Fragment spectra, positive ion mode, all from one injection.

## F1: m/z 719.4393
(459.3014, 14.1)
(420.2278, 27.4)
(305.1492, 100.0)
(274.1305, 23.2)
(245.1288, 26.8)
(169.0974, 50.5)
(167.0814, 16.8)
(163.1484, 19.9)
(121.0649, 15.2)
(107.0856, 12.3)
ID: Small ions: 163.1484 C12H19+, 107.0856 C8H11+. Formula: undetermined. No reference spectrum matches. Elutes at 5.6 min.

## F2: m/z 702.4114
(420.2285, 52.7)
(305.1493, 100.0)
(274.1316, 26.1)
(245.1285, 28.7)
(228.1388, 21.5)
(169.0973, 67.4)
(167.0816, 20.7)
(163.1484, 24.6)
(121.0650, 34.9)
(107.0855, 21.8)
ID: Small ions: 163.1484 C12H19+, 107.0855 C8H11+. Formula: undetermined. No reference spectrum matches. Elutes at 5.7 min.

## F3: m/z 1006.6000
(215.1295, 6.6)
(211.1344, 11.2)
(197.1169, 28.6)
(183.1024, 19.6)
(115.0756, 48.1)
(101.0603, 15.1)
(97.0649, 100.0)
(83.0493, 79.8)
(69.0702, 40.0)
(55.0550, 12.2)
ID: Small ions: 101.0603 C5H9O2+, 69.0702 C5H9+, 55.0550 C4H7+. Formula: undetermined. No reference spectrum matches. Elutes at 5.8 min.

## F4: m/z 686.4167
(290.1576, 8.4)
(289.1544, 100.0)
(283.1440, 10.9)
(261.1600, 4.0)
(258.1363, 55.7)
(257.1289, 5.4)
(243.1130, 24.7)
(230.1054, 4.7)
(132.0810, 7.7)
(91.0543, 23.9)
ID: Small ions: 132.0810 C9H10N+, 91.0543 C7H7+. Formula: undetermined. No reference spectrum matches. Elutes at 5.8 min.

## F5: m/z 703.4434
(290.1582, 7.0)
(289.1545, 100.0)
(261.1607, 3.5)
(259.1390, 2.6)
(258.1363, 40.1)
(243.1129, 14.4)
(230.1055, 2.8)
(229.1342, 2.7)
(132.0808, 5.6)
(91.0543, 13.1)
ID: Small ions: 132.0808 C9H10N+, 91.0543 C7H7+. Formula: undetermined. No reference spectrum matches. Elutes at 5.8 min.

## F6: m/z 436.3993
(419.3751, 14.1) (C24H51O5+ (NH3 lost))
(195.1229, 43.4) (C8H19O5+)
(133.0863, 43.9)
(95.0854, 11.4) (C7H11+)
(89.0599, 100.0)
(85.1014, 29.1) (C6H13+)
(83.0494, 11.7) (C5H7O+)
(73.0288, 14.1) (C3H5O2+)
(71.0860, 33.1) (C5H11+)
(57.0705, 35.1) (C4H9+)
ID: [M+NH4]+ of C24H50O5; a weak lead is 2-[2-[2-(2-hexadecoxyethoxy)ethoxy]ethoxy]ethanol, CCCCCCCCCCCCCCCCOCCOCCOCCOCCO or something close to it. Likely class: Organooxygen compounds. (p = 0.52). Elutes at 5.9 min.
Candidates for C24H50O5 [M+NH4]+, with the chance of each: 43% 2-[2-[2-(2-hexadecoxyethoxy)ethoxy]ethoxy]ethanol, CCCCCCCCCCCCCCCCOCCOCCOCCOCCO; 57% something else

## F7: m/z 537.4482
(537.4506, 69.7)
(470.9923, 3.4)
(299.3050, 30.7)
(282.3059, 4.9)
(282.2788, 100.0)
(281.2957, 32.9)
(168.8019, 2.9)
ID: Ion formula C31H62NaO5+; adduct and structure open. Another ion of the same compound would help confirm this. Much of the strong signal is not assigned to this ion. Elutes at 6.4 min.

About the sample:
Source given for the study: environmental samples
MS platform: Q Exactive
Preparation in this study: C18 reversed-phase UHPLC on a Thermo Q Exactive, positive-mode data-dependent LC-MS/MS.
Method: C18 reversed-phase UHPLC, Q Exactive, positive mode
Dataset: EMP 500 Metabolomics
Keywords: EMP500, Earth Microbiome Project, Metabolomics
